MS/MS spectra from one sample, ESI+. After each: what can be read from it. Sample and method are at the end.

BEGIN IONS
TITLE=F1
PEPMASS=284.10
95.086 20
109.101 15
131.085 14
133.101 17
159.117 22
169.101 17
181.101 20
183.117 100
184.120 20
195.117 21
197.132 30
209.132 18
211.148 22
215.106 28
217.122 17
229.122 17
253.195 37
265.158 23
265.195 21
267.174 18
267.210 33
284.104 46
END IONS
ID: Small ions: 133.101 C10H13+, 131.085 C10H11+, 109.101 C8H13+, 95.086 C7H11+. RT = 51.7 min

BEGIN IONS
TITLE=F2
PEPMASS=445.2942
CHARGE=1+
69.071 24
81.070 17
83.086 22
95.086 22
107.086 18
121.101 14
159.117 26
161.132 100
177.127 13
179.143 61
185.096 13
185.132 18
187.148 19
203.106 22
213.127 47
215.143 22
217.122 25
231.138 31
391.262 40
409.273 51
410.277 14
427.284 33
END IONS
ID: Small ions: 161.132 C12H17+, 159.117 C12H15+, 121.101 C9H13+, 107.086 C8H11+. RT = 51.6 min

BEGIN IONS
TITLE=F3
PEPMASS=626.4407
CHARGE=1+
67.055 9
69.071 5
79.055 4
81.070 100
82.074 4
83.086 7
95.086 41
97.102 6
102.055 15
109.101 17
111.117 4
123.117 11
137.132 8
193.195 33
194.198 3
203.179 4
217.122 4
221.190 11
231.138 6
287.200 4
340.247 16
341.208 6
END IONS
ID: Small ions: 137.132 C10H17+, 123.117 C9H15+, 109.101 C8H13+, 102.055 C4H8NO2+, 97.102 C7H13+, 95.086 C7H11+. RT = 51.5 min

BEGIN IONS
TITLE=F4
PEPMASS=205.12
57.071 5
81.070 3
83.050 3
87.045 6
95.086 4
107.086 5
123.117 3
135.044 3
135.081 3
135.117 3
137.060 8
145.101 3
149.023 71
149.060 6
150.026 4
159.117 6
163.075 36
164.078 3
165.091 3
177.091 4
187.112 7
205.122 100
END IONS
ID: Small ions: 107.086 C8H11+, 95.086 C7H11+. RT = 51.5 min

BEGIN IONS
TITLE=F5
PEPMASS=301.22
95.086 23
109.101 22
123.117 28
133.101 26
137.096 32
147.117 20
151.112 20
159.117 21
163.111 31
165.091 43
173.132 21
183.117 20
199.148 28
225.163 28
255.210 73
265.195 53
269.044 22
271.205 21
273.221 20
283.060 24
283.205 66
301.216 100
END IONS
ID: Small ions: 123.117 C9H15+, 109.101 C8H13+, 95.086 C7H11+. RT = 51.4 min

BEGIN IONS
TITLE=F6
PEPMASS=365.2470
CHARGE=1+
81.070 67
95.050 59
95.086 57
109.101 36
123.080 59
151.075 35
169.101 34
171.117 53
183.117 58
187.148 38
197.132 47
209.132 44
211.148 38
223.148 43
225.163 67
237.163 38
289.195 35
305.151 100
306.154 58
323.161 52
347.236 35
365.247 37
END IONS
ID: Small ions: 171.117 C13H15+, 169.101 C13H13+, 151.075 C9H11O2+, 123.080 C8H11O+, 109.101 C8H13+, 95.050 C6H7O+. RT = 51.8 min

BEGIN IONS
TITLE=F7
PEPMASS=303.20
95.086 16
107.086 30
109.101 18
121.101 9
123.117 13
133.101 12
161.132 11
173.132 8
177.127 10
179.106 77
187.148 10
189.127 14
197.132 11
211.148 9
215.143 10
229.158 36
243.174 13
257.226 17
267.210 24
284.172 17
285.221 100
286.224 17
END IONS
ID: Small ions: 123.117 C9H15+, 109.101 C8H13+, 95.086 C7H11+. RT = 51.8 min

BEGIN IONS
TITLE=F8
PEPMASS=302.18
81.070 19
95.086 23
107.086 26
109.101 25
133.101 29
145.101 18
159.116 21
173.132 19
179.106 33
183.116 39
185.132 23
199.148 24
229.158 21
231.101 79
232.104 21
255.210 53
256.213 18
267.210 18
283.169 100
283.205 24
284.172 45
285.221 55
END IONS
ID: Small ions: 109.101 C8H13+, 107.086 C8H11+, 95.086 C7H11+. RT = 51.7 min

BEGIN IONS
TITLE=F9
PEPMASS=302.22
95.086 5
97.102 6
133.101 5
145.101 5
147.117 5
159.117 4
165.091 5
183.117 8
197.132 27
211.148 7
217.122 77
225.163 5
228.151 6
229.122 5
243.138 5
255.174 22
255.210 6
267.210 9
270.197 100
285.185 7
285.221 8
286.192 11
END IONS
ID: Small ions: 147.117 C11H15+, 97.102 C7H13+. RT = 51.4 min

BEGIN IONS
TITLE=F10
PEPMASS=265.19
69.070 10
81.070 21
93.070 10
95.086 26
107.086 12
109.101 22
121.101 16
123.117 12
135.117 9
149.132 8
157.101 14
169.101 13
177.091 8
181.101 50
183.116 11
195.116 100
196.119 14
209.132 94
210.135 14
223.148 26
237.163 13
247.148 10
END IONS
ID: Small ions: 149.132 C11H17+, 135.117 C10H15+, 123.117 C9H15+, 121.101 C9H13+, 109.101 C8H13+, 107.086 C8H11+, 95.086 C7H11+, 93.070 C7H9+. RT = 51.7 min

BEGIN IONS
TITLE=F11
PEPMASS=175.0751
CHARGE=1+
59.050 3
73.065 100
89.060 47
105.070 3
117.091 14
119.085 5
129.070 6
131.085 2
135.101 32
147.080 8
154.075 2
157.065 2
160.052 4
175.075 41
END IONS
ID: Small ions: 129.070 C10H9+. RT = 51.5 min

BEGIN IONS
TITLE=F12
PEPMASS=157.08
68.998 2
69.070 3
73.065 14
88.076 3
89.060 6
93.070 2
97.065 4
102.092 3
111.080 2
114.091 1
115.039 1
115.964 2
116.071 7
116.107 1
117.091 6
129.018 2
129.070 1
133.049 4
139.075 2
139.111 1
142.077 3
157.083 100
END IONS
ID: Small ions: 93.070 C7H9+. RT = 51.5 min

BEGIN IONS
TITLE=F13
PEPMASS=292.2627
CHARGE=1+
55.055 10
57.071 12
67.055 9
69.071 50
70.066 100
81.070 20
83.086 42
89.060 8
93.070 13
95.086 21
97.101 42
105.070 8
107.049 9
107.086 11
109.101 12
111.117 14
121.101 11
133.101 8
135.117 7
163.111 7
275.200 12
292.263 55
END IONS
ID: Small ions: 163.111 C11H15O+, 135.117 C10H15+, 133.101 C10H13+, 121.101 C9H13+, 111.117 C8H15+, 109.101 C8H13+, 107.086 C8H11+, 107.049 C7H7O+, 105.070 C8H9+, 97.101 C7H13+, 95.086 C7H11+, 93.070 C7H9+. RT = 51.6 min

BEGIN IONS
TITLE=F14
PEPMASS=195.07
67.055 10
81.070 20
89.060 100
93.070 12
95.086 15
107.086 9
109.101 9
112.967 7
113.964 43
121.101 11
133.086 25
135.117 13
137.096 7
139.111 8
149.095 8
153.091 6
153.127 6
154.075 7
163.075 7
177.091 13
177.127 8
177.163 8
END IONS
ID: Small ions: 149.095 C10H13O+, 133.086 C6H13O3+, 121.101 C9H13+, 107.086 C8H11+, 93.070 C7H9+, 89.060 C4H9O2+. RT = 51.5 min

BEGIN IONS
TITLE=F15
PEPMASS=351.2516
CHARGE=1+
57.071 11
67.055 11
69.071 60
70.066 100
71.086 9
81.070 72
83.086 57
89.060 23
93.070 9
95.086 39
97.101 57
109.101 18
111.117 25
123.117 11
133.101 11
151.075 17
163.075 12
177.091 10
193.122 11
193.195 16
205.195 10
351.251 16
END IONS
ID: Small ions: 151.075 C9H11O2+, 133.101 C10H13+, 123.117 C9H15+, 111.117 C8H15+, 109.101 C8H13+, 97.101 C7H13+, 95.086 C7H11+, 93.070 C7H9+. RT = 51.6 min

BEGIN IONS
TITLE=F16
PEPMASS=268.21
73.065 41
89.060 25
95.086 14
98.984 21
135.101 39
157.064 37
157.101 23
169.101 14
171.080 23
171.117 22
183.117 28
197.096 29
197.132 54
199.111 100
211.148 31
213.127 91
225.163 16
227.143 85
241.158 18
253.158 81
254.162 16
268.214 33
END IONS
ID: Small ions: 135.101 C6H15O3+, 95.086 C7H11+. RT = 51.4 min

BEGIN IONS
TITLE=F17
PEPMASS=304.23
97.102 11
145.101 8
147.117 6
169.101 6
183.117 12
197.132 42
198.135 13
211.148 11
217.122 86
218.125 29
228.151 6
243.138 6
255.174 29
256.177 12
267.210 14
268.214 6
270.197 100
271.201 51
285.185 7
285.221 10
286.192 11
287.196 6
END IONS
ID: Reads as calcium adduct ion (CaC15H36O3+). RT = 51.4 min

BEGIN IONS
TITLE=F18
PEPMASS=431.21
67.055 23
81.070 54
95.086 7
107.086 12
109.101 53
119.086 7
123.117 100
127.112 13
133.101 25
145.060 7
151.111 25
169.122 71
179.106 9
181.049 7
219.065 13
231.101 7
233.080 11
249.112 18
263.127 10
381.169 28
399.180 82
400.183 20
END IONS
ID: Small ions: 169.122 C10H17O2+, 151.111 C10H15O+, 145.060 C5H9N2O3+, 133.101 C10H13+, 127.112 C8H15O+, 123.117 C9H15+, 119.086 C9H11+, 109.101 C8H13+, 107.086 C8H11+. RT = 51.7 min

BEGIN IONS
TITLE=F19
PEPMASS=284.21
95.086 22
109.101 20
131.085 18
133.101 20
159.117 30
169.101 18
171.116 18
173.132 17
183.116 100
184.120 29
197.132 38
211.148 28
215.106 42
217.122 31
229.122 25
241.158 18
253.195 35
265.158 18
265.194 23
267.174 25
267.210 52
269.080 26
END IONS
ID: Small ions: 173.132 C13H17+, 171.116 C13H15+, 169.101 C13H13+, 159.117 C12H15+, 133.101 C10H13+, 131.085 C10H11+, 109.101 C8H13+, 95.086 C7H11+. RT = 51.7 min

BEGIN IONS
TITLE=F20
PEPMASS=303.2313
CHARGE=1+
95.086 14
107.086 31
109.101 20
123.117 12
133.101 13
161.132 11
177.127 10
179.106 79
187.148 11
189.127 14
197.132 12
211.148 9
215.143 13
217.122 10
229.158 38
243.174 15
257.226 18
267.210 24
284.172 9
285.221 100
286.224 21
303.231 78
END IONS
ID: Small ions: 161.132 C12H17+, 133.101 C10H13+, 123.117 C9H15+, 109.101 C8H13+, 107.086 C8H11+, 95.086 C7H11+. RT = 51.7 min

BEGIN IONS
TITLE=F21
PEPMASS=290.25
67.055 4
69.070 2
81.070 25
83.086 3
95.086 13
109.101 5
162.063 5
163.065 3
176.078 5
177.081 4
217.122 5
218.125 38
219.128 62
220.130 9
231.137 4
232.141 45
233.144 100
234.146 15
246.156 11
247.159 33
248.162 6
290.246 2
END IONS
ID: Small ions: 95.086 C7H11+. RT = 51.5 min

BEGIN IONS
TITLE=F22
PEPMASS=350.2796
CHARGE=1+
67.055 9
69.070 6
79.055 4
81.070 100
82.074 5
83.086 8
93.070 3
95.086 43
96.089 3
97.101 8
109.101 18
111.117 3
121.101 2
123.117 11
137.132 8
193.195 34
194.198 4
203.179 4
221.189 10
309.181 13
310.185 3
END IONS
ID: Small ions: 137.132 C10H17+, 123.117 C9H15+, 109.101 C8H13+, 97.101 C7H13+, 95.086 C7H11+. RT = 51.4 min

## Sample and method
Sample origin: Aspergillus wentii
Acquired on: Q Exactive
Project: FAC-MS A terreus
